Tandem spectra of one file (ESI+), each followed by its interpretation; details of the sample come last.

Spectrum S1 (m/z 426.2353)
{"masses": [316.1993, 258.1447, 240.1348, 237.1346, 216.7967, 212.0645, 209.1402, 187.1080, 169.0971, 164.1187, 156.0776, 141.1027, 136.0758, 129.1025, 110.0716, 97.0352, 86.0968, 84.0810, 84.0447, 72.0812, 70.0656], "heights": [66, 82, 107, 201, 48, 89, 265, 506, 526, 96, 50, 235, 267, 302, 385, 42, 219, 305, 108, 95, 1000], "annotation": ["C13H26N5O4+", "C11H20N3O4+", "C11H18N3O3+", "", "", "", "C10H17N4O+", "C8H15N2O3+", "C8H13N2O2+", "C9H14N3+", "C6H10N3O2+", "C7H13N2O+", "C8H10NO+", "C6H13N2O+", "C5H8N3+", "", "C5H12N+", "C5H10N+", "C4H6NO+", "C4H10N+", "C4H8N+"]}
Call: Ion formula probably C19H32N5O6+. Confidence 0.51. tR 26 s.

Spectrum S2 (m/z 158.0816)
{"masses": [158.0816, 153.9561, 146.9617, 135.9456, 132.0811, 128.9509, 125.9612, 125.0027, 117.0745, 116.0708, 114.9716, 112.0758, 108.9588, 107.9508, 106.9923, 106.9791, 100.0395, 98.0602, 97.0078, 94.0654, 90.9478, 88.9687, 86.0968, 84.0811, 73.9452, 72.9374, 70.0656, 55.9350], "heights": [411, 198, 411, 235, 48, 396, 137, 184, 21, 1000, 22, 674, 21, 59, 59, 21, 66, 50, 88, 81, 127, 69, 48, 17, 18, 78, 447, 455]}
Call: Tentatively N-acetylproline, CC(=O)N1CCCC1C(=O)O (C7H11NO3, [M+H]+). tR 64 s.

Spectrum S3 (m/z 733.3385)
{"masses": [529.2221, 442.3152, 431.1617, 430.1581, 360.1232, 359.1191, 341.1094, 282.1464, 280.0936, 248.0880, 244.0938, 232.0667, 231.0629, 205.1201, 203.0667, 200.8716, 200.1035, 185.0564, 143.1186, 133.0614, 101.0711, 88.0396, 84.0447, 72.0812, 70.0656, 61.0935, 57.8940], "heights": [200, 50, 80, 844, 64, 663, 56, 56, 62, 238, 77, 55, 431, 55, 256, 43, 65, 161, 66, 75, 1000, 180, 254, 244, 48, 37, 36], "annotation": ["C16H33N8O12+", "C20H40N7O4+", "", "", "", "", "", "", "", "C8H14N3O6+", "", "", "C9H7N6O2+", "C9H13N6+", "C7H11N2O5+", "", "C8H14N3O3+", "", "C7H15N2O+", "C4H9N2O3+", "C4H9N2O+", "C3H6NO2+", "C4H6NO+", "C4H10N+", "C4H8N+", "", ""]}
Call: Ion formula probably C29H49N8O14+. Confidence 0.66. tR 126 s.

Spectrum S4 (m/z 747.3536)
{"masses": [543.2429, 444.1727, 426.1638, 373.1345, 355.1258, 315.1296, 280.0941, 245.0755, 244.0932, 227.0665, 205.1185, 201.0877, 200.1036, 199.0721, 187.1085, 181.0610, 172.1076, 171.1130, 155.0823, 147.0764, 143.1182, 133.0607, 129.0662, 102.0549, 101.0711, 84.0447, 72.0812, 70.0653], "heights": [77, 417, 271, 317, 560, 55, 55, 72, 269, 502, 65, 60, 87, 179, 51, 68, 77, 52, 54, 56, 94, 77, 81, 75, 1000, 498, 272, 62], "annotation": ["", "", "C17H24N5O8+", "", "", "", "", "", "C9H14N3O5+", "C9H11N2O5+", "C8H17N2O4+", "C8H13N2O4+", "C8H14N3O3+", "", "C8H15N2O3+", "C8H9N2O3+", "C7H14N3O2+", "C8H15N2O2+", "C7H11N2O2+", "C5H11N2O3+", "C7H15N2O+", "C4H9N2O3+", "C5H9N2O2+", "C4H8NO2+", "C4H9N2O+", "C4H6NO+", "C4H10N+", "C4H8N+"]}
Call: C30H51N8O14+; most likely C30H50N8O14 as [M+H]+. No structure assigned. Confidence 0.71. tR 127 s.

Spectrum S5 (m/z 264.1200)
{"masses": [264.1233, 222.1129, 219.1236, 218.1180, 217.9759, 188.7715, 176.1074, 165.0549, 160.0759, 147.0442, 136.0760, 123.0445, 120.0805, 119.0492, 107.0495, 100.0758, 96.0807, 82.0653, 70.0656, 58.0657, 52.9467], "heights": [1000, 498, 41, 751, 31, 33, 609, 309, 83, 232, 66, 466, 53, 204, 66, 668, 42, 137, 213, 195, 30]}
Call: Fragments with one fitting formula: 136.0760 C8H10NO+, 123.0445 C7H7O2+, 120.0805 C8H10N+, 107.0495 C7H7O+, 100.0758 C5H10NO+, 96.0807 C6H10N+, 82.0653 C5H8N+, 70.0656 C4H8N+, 58.0657 C3H8N+. tR 187 s.

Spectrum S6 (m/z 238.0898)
{"masses": [238.0898, 192.0845, 175.0582, 166.0673, 159.1036, 158.0970, 151.0579, 146.0967, 145.0892, 134.0966, 132.0117, 120.0810, 119.0856, 107.0856, 105.0005, 102.8577, 95.9626, 88.9012, 88.0396, 86.9900, 86.0060, 84.9599, 76.0220, 72.0684, 58.9954], "heights": [916, 277, 46, 19, 24, 79, 43, 87, 91, 1000, 33, 19, 123, 163, 47, 21, 19, 16, 97, 78, 116, 33, 21, 16, 92], "annotation": ["C12H16NO2S+ (precursor)", "C11H14NS+ (loss of CH2O2)", "C11H11S+ (loss of CH5NO2)", "", "", "C11H12N+ (loss of CH4O2S)", "C9H11S+ (loss of C3H5NO2)", "C10H12N+ (loss of C2H4O2S)", "", "C9H12N+", "", "", "C9H11+", "C8H11+", "C3H5O2S+", "", "", "", "C3H6NO2+", "C3H3OS+", "C3H4NS+", "", "", "", "C2H3S+"]}
Call: [M+H]+ of C12H15NO2S; a weak lead is 2-(3,4-dimethylphenyl)-1,3-thiazolidine-4-carboxylic acid, Cc1ccc(C2NC(C(=O)O)CS2)cc1C or something close to it. Confidence 0.51. tR 191 s.
Chance of each structure for C12H15NO2S [M+H]+: 2-(3,5-dimethylphenyl)-1,3-thiazolidine-4-carboxylic acid, Cc1cc(C)cc(C2NC(C(=O)O)CS2)c1: 0.30; 2-(3,4-dimethylphenyl)-1,3-thiazolidine-4-carboxylic acid, Cc1ccc(C2NC(C(=O)O)CS2)cc1C: 0.27; 2-(2,5-dimethylphenyl)-1,3-thiazolidine-4-carboxylic acid, Cc1ccc(C)c(C2NC(C(=O)O)CS2)c1: 0.03; none of these: 0.40

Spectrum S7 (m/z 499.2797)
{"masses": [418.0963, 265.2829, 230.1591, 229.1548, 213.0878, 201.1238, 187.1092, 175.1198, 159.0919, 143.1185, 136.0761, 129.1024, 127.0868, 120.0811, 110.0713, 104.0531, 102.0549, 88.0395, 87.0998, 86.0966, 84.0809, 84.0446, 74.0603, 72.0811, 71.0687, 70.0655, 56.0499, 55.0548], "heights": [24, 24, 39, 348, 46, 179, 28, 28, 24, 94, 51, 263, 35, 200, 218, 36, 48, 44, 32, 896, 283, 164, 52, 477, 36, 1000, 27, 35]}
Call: Fragments with one fitting formula: 143.1185 C7H15N2O+, 136.0761 C8H10NO+, 129.1024 C6H13N2O+, 120.0811 C8H10N+, 110.0713 C5H8N3+, 86.0966 C5H12N+, 84.0809 C5H10N+, 84.0446 C4H6NO+, 74.0603 C3H8NO+, 72.0811 C4H10N+, 70.0655 C4H8N+. Ranked ion formulas (unconfirmed): C28H39N2O6+ (score 0.17, explains 87%). tR 194 s.

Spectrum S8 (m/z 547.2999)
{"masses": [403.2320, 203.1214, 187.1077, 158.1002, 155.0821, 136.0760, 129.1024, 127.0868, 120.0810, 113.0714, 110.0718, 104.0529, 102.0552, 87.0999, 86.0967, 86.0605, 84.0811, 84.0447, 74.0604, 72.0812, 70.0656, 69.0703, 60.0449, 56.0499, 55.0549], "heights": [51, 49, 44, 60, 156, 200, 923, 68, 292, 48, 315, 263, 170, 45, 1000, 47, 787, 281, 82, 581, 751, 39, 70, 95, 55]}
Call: Fragments with one fitting formula: 155.0821 C7H11N2O2+, 136.0760 C8H10NO+, 129.1024 C6H13N2O+, 127.0868 C6H11N2O+, 120.0810 C8H10N+, 110.0718 C5H8N3+, 102.0552 C4H8NO2+, 86.0967 C5H12N+, 84.0811 C5H10N+, 84.0447 C4H6NO+, 74.0604 C3H8NO+, 72.0812 C4H10N+, 70.0656 C4H8N+, 60.0449 C2H6NO+, 56.0499 C3H6N+, 55.0549 C4H7+. Ranked ion formulas (unconfirmed): C33H43N2O3S+ (score 0.35, explains 94%). tR 214 s.

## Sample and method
Source: Mus musculus
MS platform: Q Exactive
Method: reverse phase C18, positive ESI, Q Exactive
Material: ileum
Extract: methanol-water (1:1)
Study: ABX 3D Mouse Plates 1-16
Tags: 3DMouse
